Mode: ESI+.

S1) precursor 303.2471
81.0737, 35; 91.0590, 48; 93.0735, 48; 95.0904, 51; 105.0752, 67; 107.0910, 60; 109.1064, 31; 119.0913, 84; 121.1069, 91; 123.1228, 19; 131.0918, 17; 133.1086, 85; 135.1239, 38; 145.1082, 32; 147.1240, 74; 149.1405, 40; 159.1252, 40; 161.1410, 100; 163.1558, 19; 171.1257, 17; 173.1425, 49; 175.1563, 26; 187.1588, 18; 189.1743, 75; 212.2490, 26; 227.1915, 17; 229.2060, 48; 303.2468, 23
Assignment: Small ions: 163.1558 C6H19N4O+, 149.1405 C5H17N4O+, 147.1240 C5H15N4O+. No formula scored well. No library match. Eluted at 6.4 min.

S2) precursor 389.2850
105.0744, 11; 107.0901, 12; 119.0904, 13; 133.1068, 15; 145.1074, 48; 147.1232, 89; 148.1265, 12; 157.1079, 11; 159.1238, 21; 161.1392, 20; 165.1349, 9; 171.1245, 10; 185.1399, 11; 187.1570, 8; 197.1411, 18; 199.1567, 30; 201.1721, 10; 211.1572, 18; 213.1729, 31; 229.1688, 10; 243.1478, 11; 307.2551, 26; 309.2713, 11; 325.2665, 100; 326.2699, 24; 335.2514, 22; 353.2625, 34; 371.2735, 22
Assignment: Losses from the precursor: H2O to 371.2735, 2 H2O to 353.2625, 3 H2O to 335.2514, CH2O2 + H2O to 325.2665. Small ions: 161.1392 C6H17N4O+. No formula scored well. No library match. Eluted at 5.7 min.

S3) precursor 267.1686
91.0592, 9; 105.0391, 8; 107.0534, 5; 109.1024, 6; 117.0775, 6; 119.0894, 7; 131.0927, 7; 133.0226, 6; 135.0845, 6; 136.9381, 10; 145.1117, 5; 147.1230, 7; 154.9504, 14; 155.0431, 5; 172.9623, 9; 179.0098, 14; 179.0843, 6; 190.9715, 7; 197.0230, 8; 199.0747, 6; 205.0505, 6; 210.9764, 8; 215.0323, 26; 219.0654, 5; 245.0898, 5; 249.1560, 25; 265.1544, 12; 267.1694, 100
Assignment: Losses from the precursor: H2O to 249.1560. Small ions: 109.1024 C8H13+. No formula scored well. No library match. Eluted at 6.2 min.

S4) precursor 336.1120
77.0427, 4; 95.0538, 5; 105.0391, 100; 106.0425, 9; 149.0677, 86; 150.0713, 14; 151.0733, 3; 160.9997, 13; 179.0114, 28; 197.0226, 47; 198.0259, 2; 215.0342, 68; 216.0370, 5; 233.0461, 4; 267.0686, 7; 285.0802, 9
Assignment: No formula scored well. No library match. Eluted at 6.0 min.

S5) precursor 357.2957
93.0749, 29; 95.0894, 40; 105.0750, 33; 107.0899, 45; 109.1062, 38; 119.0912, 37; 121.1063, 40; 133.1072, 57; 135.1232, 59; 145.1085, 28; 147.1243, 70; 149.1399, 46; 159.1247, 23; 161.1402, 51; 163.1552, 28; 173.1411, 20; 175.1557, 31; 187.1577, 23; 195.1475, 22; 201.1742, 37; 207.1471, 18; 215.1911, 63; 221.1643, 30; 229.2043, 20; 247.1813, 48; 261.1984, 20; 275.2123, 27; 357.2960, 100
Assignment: Small ions: 163.1552 C6H19N4O+, 161.1402 C6H17N4O+, 149.1399 C5H17N4O+, 147.1243 C5H15N4O+. No formula scored well. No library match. Eluted at 5.9 min.

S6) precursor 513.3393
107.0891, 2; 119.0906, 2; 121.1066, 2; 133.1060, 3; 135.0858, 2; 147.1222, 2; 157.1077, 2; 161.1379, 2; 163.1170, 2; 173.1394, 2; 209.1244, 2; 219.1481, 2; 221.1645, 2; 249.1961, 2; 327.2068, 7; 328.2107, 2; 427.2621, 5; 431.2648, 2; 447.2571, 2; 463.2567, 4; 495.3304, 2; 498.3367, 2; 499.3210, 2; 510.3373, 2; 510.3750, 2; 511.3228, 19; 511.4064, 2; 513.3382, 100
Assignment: Losses from the precursor: H2O to 495.3304. Candidate ion formulas, none certain: C27H49N2O5S+ (score 0.11, explains 73%). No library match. Eluted at 5.6 min.

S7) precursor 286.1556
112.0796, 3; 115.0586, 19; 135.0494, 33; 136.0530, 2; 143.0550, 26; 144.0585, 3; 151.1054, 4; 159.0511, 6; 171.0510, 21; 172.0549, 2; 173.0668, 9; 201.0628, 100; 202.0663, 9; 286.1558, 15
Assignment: Likely formula C16H19N3O2 ([M+H]+, ion C16H20N3O2+). Much of the strong signal is not assigned to this ion. Eluted at 5.5 min.

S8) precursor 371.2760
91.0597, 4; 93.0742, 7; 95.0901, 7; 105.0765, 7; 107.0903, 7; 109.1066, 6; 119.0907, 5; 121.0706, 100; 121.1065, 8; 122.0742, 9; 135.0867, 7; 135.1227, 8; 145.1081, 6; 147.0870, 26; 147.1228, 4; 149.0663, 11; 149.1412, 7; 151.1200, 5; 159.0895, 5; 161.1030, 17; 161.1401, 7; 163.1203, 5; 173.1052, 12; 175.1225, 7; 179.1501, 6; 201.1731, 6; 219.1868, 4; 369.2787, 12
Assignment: Small ions: 161.1401 C6H17N4O+, 149.1412 C5H17N4O+. Candidate ion formulas, none certain: C17H35N6O3+ (score 0.44, explains 79%). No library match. Eluted at 6.3 min.

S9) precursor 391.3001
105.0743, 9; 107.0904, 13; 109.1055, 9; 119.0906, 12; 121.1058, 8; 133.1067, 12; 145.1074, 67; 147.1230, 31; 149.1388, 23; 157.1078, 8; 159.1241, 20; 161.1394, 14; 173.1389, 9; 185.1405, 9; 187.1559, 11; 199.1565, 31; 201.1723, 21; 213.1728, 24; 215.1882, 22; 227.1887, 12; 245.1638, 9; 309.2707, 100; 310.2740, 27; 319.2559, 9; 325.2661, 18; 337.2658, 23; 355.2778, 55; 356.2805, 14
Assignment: Losses from the precursor: 2 H2O to 355.2778, 3 H2O to 337.2658. Small ions: 161.1394 C6H17N4O+, 149.1388 C5H17N4O+. No formula scored well. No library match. Eluted at 5.7 min.

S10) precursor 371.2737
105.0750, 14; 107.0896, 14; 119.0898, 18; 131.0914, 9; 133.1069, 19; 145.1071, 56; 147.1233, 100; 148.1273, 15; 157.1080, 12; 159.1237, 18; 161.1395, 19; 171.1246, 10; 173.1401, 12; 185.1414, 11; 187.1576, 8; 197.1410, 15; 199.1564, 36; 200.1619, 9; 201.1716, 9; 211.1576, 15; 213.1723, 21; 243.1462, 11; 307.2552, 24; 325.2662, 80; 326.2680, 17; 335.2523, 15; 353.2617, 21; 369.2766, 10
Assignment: Losses from the precursor: H2O to 353.2617, 2 H2O to 335.2523, CH2O2 to 325.2662, CH2O2 + H2O to 307.2552. Small ions: 161.1395 C6H17N4O+, 147.1233 C5H15N4O+. No formula scored well. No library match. Eluted at 5.7 min.

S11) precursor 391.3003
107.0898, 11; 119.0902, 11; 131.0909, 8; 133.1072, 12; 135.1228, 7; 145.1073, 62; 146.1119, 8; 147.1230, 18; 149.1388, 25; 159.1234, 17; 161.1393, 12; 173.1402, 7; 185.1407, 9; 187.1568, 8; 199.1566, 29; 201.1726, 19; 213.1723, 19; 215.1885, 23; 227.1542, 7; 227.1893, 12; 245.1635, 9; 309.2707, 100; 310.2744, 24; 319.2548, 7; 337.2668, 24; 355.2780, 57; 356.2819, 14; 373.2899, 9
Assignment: Losses from the precursor: 2 H2O to 355.2780, 3 H2O to 337.2668. Small ions: 161.1393 C6H17N4O+, 149.1388 C5H17N4O+. No formula scored well. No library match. Eluted at 5.6 min.

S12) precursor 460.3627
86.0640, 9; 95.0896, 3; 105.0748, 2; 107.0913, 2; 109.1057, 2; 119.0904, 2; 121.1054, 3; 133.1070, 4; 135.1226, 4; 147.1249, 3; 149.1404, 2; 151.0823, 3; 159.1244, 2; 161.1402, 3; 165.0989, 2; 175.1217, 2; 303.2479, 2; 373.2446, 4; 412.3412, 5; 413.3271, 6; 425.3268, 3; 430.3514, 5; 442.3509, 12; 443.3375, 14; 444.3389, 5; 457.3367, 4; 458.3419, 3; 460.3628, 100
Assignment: Losses from the precursor: NH3 to 443.3375, H2O to 442.3509, CH2O to 430.3514, H2O + NH3 to 425.3268. Small ions: 161.1402 C6H17N4O+, 149.1404 C5H17N4O+, 147.1249 C5H15N4O+. No formula scored well. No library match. Eluted at 6.2 min.

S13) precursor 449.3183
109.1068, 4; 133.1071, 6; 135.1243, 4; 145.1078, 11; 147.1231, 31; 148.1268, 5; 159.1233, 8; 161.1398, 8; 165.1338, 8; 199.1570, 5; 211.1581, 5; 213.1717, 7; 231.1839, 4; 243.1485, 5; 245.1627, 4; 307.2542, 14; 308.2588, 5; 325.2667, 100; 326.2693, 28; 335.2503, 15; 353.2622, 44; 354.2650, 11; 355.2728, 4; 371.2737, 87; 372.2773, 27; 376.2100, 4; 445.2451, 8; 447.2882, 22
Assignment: Losses from the precursor: C6H6 to 371.2737. Small ions: 161.1398 C6H17N4O+. No formula scored well. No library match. Eluted at 5.7 min.

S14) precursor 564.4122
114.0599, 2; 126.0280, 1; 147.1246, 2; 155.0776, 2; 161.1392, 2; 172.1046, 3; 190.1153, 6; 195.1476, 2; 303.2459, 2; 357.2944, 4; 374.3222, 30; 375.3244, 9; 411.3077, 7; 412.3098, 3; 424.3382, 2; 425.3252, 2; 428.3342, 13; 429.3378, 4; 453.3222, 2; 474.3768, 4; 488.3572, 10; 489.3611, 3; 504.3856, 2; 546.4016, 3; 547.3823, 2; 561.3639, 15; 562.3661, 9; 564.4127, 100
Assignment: Losses from the precursor: H2O to 546.4016. Small ions: 161.1392 C6H17N4O+, 147.1246 C5H15N4O+. No formula scored well. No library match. Eluted at 5.8 min.

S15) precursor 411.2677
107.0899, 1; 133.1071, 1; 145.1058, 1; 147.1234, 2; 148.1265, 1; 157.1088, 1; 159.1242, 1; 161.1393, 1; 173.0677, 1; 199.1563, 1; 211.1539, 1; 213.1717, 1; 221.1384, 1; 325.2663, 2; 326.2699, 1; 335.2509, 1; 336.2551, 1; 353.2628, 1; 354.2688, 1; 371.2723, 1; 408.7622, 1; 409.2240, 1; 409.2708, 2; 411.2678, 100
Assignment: Losses from the precursor: C3H2O3 to 325.2663. Small ions: 161.1393 C6H17N4O+, 147.1234 C5H15N4O+. No formula scored well. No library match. Eluted at 5.7 min.

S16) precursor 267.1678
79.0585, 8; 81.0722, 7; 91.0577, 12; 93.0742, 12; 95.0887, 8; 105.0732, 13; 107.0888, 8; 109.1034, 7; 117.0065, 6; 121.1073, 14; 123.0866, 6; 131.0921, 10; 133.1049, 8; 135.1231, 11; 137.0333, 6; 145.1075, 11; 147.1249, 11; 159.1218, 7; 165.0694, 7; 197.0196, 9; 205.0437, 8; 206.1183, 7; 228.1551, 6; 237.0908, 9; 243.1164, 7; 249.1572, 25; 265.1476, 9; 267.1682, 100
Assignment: Losses from the precursor: H2O to 249.1572, C5H8O4 to 135.1231. Small ions: 147.1249 C5H15N4O+. No formula scored well. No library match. Eluted at 5.5 min.

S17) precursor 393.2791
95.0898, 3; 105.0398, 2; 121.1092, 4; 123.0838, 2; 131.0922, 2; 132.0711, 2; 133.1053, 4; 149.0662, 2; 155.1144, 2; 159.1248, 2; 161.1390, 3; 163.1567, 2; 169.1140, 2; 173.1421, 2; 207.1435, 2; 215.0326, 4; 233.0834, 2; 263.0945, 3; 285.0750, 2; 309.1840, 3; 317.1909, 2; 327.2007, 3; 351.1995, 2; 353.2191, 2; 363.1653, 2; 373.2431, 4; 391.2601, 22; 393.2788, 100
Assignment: Small ions: 163.1567 C6H19N4O+, 161.1390 C6H17N4O+. No formula scored well. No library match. Eluted at 6.1 min.

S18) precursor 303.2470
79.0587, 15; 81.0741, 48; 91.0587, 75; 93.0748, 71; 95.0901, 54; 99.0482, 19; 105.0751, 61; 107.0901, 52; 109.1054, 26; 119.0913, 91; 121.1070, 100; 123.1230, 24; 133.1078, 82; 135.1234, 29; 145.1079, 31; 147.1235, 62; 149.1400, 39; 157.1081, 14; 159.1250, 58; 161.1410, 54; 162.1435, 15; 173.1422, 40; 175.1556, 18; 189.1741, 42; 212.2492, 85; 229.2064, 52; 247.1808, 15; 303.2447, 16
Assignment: Small ions: 149.1400 C5H17N4O+, 147.1235 C5H15N4O+. No formula scored well. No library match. Eluted at 6.4 min.

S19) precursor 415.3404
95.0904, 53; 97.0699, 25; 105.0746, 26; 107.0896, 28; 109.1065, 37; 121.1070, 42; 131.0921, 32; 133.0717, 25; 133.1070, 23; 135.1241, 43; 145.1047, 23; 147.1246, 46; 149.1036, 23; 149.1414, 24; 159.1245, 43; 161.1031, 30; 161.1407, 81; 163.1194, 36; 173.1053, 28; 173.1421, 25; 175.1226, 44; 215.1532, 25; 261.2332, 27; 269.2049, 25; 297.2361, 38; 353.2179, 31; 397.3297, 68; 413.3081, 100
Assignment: Losses from the precursor: H2O to 397.3297. Small ions: 161.1407 C6H17N4O+, 149.1414 C5H17N4O+, 147.1246 C5H15N4O+. No formula scored well. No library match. Eluted at 6.4 min.

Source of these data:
Source: Homo sapiens
Mass spectrometer: impact
Run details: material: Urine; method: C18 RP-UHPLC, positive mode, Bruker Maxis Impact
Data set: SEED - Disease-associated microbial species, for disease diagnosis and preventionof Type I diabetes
